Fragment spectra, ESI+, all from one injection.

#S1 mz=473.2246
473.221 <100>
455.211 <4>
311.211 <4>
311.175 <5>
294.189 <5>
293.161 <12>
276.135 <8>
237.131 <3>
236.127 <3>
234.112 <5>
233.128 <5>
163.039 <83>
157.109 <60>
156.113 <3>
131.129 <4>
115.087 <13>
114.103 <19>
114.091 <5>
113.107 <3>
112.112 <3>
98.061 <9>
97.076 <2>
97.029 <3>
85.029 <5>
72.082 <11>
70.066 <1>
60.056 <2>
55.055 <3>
Losses from the precursor: C6H12O6 to 293.161. Low-mass fragments fit 157.109 C6H13N4O+, 115.087 C5H11N2O+, 114.103 C5H12N3+. CE 27.5.

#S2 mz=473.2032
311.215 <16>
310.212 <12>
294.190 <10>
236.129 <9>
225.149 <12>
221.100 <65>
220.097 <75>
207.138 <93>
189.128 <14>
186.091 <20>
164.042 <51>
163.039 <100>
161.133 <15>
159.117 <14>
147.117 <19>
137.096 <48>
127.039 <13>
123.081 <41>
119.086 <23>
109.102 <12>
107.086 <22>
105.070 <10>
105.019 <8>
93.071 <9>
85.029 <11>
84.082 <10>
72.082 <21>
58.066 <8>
Low-mass fragments fit 137.096 C9H13O+, 123.081 C8H11O+, 119.086 C9H11+. Ranked ion formulas (unconfirmed): C23H29N4O7+ (79% of fragment height). CE 27.5.

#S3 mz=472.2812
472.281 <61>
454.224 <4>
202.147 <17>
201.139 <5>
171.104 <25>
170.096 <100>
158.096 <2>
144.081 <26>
Low-mass fragments fit 170.096 C12H12N+, 144.081 C10H10N+. Ranked ion formulas (unconfirmed): C26H38N3O5+ (94% of fragment height). CE 27.5.

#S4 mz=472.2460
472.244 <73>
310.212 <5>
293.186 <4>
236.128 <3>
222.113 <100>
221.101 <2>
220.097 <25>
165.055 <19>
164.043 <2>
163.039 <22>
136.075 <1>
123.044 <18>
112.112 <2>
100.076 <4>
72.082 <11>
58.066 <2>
Tentatively O=C(C=Cc1ccc(O)c(O)c1)NCCCCNCCCNC(=O)CCc1ccc(O)c(O)c1 (C25H33N3O6, [M+H]+). Likely class: Phenols. (p = 0.57). CE 27.5.
Structure candidates for C25H33N3O6 [M+H]+, most likely first: O=C(C=Cc1ccc(O)c(O)c1)NCCCCNCCCNC(=O)CCc1ccc(O)c(O)c1 0.57; not listed 0.43

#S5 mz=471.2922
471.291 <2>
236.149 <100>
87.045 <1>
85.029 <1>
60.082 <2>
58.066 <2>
The ion at 236.149 would be the monomer if this is a proton-bound dimer. Ranked ion formulas (unconfirmed): C20H43N2O10+ (74% of fragment height). CE 27.5.

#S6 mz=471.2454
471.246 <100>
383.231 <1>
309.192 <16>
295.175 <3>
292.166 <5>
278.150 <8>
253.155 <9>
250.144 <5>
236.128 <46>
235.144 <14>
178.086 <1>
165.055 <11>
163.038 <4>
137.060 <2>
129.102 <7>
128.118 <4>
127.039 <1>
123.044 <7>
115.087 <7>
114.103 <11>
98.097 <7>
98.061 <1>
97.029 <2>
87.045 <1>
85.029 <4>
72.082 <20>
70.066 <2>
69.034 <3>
The ion at 236.128 would be the monomer if this is a proton-bound dimer. Losses from the precursor: C6H10O5 to 309.192. Low-mass fragments fit 115.087 C5H11N2O+, 114.103 C5H12N3+, 98.097 C6H12N+. CE 27.5.

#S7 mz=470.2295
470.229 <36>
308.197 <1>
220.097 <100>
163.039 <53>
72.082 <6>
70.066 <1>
[M+H]+ of C25H31N3O6; probably Di-caffeoyl-spermidine, O=C(C=Cc1ccc(O)c(O)c1)NCCCCNCCCNC(=O)C=Cc1ccc(O)c(O)c1 or a near isomer. (p = 0.82). CE 27.5.
Structure candidates for C25H31N3O6 [M+H]+, most likely first: Di-caffeoyl-spermidine, O=C(C=Cc1ccc(O)c(O)c1)NCCCCNCCCNC(=O)C=Cc1ccc(O)c(O)c1 0.46; NCCCN(CCCCNC(=O)C=Cc1ccc(O)c(O)c1)C(=O)C=Cc1ccc(O)c(O)c1 0.04; not listed 0.50

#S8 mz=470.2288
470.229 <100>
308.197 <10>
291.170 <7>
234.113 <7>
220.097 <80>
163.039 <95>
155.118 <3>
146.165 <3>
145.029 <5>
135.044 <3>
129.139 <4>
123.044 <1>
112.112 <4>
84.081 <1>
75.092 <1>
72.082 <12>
[M+H]+ of C25H31N3O6; a weak lead is NCCCN(CCCCNC(=O)C=Cc1ccc(O)c(O)c1)C(=O)C=Cc1ccc(O)c(O)c1 or something close to it. (p = 0.52). CE 27.5.
Structure candidates for C25H31N3O6 [M+H]+, most likely first: Di-caffeoyl-spermidine, O=C(C=Cc1ccc(O)c(O)c1)NCCCCNCCCNC(=O)C=Cc1ccc(O)c(O)c1 0.30; NCCCCN(CCCNC(=O)C=Cc1ccc(O)c(O)c1)C(=O)C=Cc1ccc(O)c(O)c1 0.11; NCCCN(CCCCNC(=O)C=Cc1ccc(O)c(O)c1)C(=O)C=Cc1ccc(O)c(O)c1 0.06; not listed 0.53

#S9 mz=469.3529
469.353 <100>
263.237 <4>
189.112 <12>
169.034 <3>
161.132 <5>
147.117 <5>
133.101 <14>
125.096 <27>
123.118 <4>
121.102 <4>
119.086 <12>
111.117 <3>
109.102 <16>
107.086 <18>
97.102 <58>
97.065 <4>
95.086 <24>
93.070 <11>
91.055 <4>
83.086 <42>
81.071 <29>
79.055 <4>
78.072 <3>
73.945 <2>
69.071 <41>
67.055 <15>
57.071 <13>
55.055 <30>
Low-mass fragments fit 125.096 C8H13O+, 97.102 C7H13+, 95.086 C7H11+. CE 27.5.

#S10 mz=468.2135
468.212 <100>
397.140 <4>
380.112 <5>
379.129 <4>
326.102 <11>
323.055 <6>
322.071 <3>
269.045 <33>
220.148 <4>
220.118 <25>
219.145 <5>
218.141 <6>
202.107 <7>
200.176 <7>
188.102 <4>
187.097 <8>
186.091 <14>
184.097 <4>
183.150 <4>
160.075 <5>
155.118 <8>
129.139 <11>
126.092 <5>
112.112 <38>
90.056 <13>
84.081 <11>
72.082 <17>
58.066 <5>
Tentative composition C25H30N3O6+. (p = 0.61). CE 27.5.

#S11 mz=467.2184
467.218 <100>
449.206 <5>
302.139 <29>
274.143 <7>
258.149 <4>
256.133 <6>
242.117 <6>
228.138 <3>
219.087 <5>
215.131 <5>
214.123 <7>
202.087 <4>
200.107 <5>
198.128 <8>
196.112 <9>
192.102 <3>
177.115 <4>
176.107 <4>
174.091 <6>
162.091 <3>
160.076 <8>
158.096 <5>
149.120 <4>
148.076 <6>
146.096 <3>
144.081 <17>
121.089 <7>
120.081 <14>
Tentative composition C26H31N2O6+. (p = 0.63). CE 27.5.

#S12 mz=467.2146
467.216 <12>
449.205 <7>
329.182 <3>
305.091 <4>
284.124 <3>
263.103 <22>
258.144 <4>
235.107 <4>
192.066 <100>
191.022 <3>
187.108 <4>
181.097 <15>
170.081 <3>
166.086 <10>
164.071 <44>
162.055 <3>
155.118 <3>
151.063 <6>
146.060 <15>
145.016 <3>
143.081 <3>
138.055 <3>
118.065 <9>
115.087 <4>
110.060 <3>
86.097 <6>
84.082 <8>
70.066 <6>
Low-mass fragments fit 118.065 C8H8N+, 86.097 C5H12N+. Ranked ion formulas (unconfirmed): C21H31N4O8+ (88% of fragment height). CE 27.5.

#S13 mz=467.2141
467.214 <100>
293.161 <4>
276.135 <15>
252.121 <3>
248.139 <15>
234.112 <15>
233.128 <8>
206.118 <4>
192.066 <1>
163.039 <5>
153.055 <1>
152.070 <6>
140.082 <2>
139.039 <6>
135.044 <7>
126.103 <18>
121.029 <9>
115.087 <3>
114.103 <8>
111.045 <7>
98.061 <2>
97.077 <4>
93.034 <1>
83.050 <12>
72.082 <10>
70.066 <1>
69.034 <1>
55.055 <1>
The ion at 234.112 would be the monomer if this is a proton-bound dimer. Low-mass fragments fit 126.103 C6H12N3+, 114.103 C5H12N3+, 111.045 C6H7O2+. Ranked ion formulas (unconfirmed): C21H31N4O8+ (88% of fragment height). CE 27.5.

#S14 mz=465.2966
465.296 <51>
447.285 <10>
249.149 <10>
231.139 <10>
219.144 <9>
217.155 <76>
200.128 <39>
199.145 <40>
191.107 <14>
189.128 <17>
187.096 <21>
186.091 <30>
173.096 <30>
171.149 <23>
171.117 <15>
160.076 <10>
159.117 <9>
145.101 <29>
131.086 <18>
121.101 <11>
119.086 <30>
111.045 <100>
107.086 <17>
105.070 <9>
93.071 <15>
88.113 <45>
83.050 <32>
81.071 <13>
Tentative composition C25H41N2O6+. (p = 0.82). CE 27.5.

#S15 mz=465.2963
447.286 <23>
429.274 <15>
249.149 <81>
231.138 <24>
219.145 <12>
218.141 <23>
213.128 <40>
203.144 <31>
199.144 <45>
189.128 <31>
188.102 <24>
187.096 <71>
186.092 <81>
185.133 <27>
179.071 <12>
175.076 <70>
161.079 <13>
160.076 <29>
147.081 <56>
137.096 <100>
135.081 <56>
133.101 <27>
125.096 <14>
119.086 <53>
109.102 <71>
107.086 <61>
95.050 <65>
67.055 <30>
Losses from the precursor: H2O to 447.286. Tentative composition C25H41N2O6+. (p = 0.63). CE 27.5.

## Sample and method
Organism listed for the study: Selaginella moellendorffii
Instrument: Q Exactive
Title: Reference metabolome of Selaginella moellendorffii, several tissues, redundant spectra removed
